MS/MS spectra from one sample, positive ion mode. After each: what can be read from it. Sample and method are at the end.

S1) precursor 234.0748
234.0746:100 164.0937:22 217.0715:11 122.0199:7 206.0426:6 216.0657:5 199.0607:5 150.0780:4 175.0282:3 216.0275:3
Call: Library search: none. Formula: undetermined. Mass differences fit H2O to 216.0657, C2H4 to 206.0426. Small ions: 150.0780 C6H8N5+. Observed at 1.4 min.

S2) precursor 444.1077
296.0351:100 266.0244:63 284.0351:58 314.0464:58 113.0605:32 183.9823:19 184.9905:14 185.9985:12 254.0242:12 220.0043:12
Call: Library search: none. Formula: undetermined. Small ions: 113.0605 C6H9O2+. Observed at 1.4 min.

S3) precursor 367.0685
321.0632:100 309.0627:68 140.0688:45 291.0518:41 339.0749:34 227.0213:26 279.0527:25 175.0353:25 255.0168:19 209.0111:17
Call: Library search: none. Formula: undetermined. Mass differences fit CO to 339.0749, CH2O2 to 321.0632. Observed at 1.4 min.

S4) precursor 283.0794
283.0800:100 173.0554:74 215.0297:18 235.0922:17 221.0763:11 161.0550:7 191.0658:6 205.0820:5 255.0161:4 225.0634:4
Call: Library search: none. Formula: undetermined. Observed at 1.4 min.

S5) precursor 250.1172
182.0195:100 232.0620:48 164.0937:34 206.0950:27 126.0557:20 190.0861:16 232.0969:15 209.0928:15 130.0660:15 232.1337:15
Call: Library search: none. Formula: undetermined. Small ions: 126.0557 C6H8NO2+. Observed at 1.4 min.

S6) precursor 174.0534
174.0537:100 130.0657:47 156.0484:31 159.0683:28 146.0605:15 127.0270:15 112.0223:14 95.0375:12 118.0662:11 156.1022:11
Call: Best ion formula, uncertain: C8H9NNaO2+. Another ion of the same compound would help confirm this. Observed at 1.4 min.

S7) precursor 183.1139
183.1135:100[C9H15N2O2+ (precursor)] 165.1028:66[C9H13N2O+ (H2O lost)] 113.9644:57 131.9749:26 155.0820:21[C7H11N2O2+ (C2H4 lost)] 153.1027:21[C8H13N2O+ (CH2O lost)] 147.0922:15[C9H11N2+ (2 H2O lost)] 159.9698:15 141.9592:13 135.0923:13[C8H11N2+ (CH4O2 lost)]
Call: Best ion formula, uncertain: C9H15N2O2+. Another ion of the same compound would help confirm this. Observed at 1.5 min.

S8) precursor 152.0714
152.0712:100[C8H10NO2+ (precursor)] 106.0659:72[C7H8N+ (CH2O2 lost)] 110.0608:70[C6H8NO+ (C2H2O lost)] 134.0606:36[C8H8NO+ (H2O lost)] 79.0552:4[C6H7+ (C2H3NO2 lost)] 111.0448:3 92.0502:1 107.0499:1 82.0662:1 124.0762:1
Call: [M+H]+ of C8H9NO2, probably Acetaminophen, CC(=O)Nc1ccc(O)cc1. Observed at 1.5 min.
Candidates for C8H9NO2 [M+H]+, with the chance of each: Acetaminophen, CC(=O)Nc1ccc(O)cc1 0.80; other 0.20

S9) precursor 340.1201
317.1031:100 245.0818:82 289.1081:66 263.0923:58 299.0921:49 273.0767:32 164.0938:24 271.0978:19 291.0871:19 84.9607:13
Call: Likely metal adduct ion. Observed at 1.5 min.

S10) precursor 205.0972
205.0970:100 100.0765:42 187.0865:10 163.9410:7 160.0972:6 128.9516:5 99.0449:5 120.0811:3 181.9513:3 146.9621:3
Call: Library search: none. Formula candidates: C11H13N2O2+, score 0.76. If C11H13N2O2+: fragments: 120.0811 C8H10N+, 100.0765 C5H10NO+, 99.0449 C5H7O2+. Mass differences fit H2O to 187.0865. Observed at 1.5 min.

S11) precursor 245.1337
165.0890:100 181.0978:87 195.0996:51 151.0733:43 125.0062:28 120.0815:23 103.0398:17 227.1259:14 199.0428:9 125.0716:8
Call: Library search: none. Formula: undetermined. Small ions: 125.0716 C6H9N2O+. Observed at 1.5 min.

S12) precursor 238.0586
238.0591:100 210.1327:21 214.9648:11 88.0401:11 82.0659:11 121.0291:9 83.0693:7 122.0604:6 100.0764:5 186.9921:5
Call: Best ion formula, uncertain: C11H9N3NaO2+. Another ion of the same compound would help confirm this. Observed at 1.5 min.

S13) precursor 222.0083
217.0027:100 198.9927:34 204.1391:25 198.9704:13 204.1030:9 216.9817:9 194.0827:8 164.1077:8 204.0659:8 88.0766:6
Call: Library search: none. Formula: undetermined. Observed at 1.6 min.

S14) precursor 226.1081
226.1081:100[C11H16NO4+ (precursor)] 203.0234:47 198.1134:37[C10H16NO3+ (CO lost)] 180.1029:30[C10H14NO2+ (CH2O2 lost)] 185.0123:18 221.0339:18 208.0978:13[C11H14NO3+ (H2O lost)] 136.0761:13[C8H10NO+ (C3H6O3 lost)] 162.0078:10 166.0870:10[C9H12NO2+ (C2H4O2 lost)]
Call: Best ion formula, uncertain: C11H16NO4+. Observed at 1.6 min.

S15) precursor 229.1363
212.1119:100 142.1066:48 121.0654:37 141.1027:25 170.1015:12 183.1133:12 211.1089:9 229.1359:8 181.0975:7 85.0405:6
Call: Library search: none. Formula: undetermined. Small ions: 141.1027 C7H13N2O+, 85.0405 C3H5N2O+. Observed at 1.6 min.

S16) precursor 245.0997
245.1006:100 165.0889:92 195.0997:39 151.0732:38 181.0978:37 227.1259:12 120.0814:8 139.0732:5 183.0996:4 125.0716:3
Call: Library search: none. Formula: undetermined. Small ions: 120.0814 C8H10N+. Observed at 1.7 min.

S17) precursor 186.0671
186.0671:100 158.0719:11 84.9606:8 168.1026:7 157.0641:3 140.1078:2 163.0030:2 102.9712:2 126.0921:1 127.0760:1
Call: Best ion formula, uncertain: C10H8N3O+. Observed at 1.7 min.

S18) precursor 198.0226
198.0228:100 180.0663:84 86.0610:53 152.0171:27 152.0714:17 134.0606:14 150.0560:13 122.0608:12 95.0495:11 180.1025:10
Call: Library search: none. Formula: undetermined. Mass differences fit CH2O2 to 152.0171. Small ions: 122.0608 C7H8NO+, 95.0495 C6H7O+. Observed at 1.7 min.

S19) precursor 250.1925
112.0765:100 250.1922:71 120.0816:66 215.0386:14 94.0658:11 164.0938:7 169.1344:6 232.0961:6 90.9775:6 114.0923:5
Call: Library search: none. Formula candidates: C14H24N3O+, score 0.33. Small ions: 169.1344 C9H17N2O+, 120.0816 C8H10N+, 112.0765 C6H10NO+, 94.0658 C6H8N+. Possible markers: 120.0816 (phenylalanine immonium). Observed at 1.7 min.

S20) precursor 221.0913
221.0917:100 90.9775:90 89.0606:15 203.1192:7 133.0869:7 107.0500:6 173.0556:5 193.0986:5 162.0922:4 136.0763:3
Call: Best ion formula, uncertain: C9H14N2NaO3+. Another ion of the same compound would help confirm this. Observed at 1.7 min.

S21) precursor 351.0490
221.0907:100 305.0431:68[C16H10NaO5+ (CH2O2 lost)] 323.0538:33[C16H12NaO6+ (CO lost)] 277.0479:9[C15H10NaO4+ (C2H2O3 lost)] 181.0983:7 173.0557:5 118.0870:4 90.9777:4 303.1357:3 235.0939:3
Call: Best ion formula, uncertain: C17H12NaO7+. Observed at 1.8 min.

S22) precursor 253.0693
253.0692:100[C10H14NaO6+ (precursor)] 103.0399:17[C4H7O3+] 89.0606:11[C4H9O2+] 229.9886:10 133.0867:6[C6H13O3+] 87.0451:5[C4H7O2+] 161.0549:4 121.0870:4 131.0709:4[C6H11O3+] 152.0713:4
Call: Best ion formula, uncertain: C10H14NaO6+. Observed at 1.8 min.

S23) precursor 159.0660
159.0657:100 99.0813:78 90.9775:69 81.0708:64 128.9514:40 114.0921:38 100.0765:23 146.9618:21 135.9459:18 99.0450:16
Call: Likely formula C7H10O4 ([M+H]+, ion C7H11O4+). Observed at 1.8 min.

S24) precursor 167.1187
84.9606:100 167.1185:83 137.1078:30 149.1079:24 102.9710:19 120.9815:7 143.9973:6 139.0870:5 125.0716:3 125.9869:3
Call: Composition C9H15N2O+; not identified further. This scan alone may not settle the call. Observed at 1.9 min.

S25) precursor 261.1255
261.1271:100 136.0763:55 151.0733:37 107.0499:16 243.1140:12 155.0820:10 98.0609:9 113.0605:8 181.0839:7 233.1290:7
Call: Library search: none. Formula: undetermined. Small ions: 155.0820 C7H11N2O2+, 136.0763 C8H10NO+, 113.0605 C6H9O2+, 107.0499 C7H7O+, 98.0609 C5H8NO+. Possible markers: 136.0763 (tyrosine immonium). Observed at 1.9 min.

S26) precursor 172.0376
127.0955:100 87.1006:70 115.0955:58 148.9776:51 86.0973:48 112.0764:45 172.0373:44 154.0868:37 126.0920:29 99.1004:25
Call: Best ion formula, uncertain: C8H7NNaO2+. Another ion of the same compound would help confirm this. Some main peaks are unassigned, so the spectrum may be mixed. Observed at 1.9 min.

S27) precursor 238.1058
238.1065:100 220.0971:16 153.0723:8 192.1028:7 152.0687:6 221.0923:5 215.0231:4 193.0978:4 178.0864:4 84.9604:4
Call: Composition C10H17NNaO4+; not identified further. Another ion of the same compound would help confirm this. Observed at 1.9 min.

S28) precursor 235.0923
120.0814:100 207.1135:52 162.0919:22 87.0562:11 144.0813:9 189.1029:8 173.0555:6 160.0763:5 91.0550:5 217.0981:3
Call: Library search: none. Formula: undetermined. Small ions: 144.0813 C10H10N+, 120.0814 C8H10N+, 87.0562 C3H7N2O+. Possible markers: 120.0814 (phenylalanine immonium). Observed at 1.9 min.

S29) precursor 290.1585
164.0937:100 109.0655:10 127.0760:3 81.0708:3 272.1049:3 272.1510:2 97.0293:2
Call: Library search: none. Formula: undetermined. Small ions: 164.0937 C7H10N5+, 109.0655 C7H9O+. Observed at 1.9 min.

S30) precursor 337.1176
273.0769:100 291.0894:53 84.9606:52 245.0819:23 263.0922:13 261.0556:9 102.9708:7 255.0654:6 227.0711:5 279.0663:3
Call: Likely calcium adduct ion: CaC12H25O8+. Observed at 1.9 min.

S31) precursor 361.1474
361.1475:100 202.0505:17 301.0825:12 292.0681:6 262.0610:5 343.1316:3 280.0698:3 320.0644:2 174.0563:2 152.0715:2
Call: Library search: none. Formula: undetermined. Small ions: 152.0715 C8H10NO2+. Observed at 2.0 min.

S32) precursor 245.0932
165.0890:100 203.0822:80[C11H11N2O2+ (C2H2O lost)] 91.0551:62[C7H7+] 175.0873:61[C10H11N2O+ (C3H2O2 lost)] 245.0956:47[C13H13N2O3+ (precursor)] 195.0997:46 130.0657:44[C9H8N+] 113.0604:32[C6H9O2+] 151.0733:31 181.0978:21
Call: Composition C13H13N2O3+; not identified further. Another ion of the same compound would help confirm this. Observed at 2.0 min.

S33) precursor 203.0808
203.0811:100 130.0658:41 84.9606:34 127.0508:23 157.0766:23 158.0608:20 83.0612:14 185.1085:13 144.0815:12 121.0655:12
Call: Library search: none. Formula: undetermined. Small ions: 157.0766 C10H9N2+, 144.0815 C10H10N+, 130.0658 C9H8N+, 127.0508 C5H7N2O2+, 121.0655 C8H9O+, 83.0612 C4H7N2+. Possible markers: 130.0658 (indole methylene). Observed at 2.0 min.

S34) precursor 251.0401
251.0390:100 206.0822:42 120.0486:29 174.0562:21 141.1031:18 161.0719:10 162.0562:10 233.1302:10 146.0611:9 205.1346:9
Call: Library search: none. Formula: undetermined. Observed at 2.0 min.

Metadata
Sample origin: Epicoccum nigrum
Mass spectrometer: Q Exactive
Preparation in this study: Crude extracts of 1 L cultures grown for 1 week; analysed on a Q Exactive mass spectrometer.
Study design: Crude extracts of fungal and bacterial strains isolated from citrus trees under high citrus greening (HLB) pressure were profiled by LC-MS. All strains inhibited Liberibacter crescens in vitro. The design has no replicated comparison groups.
Material: crude extract of culture
Setting: dark
Strain: cf0051
Time: 1 week
Study: Florida Citrus Strains crude extracts - 02212020
Tags: citrus
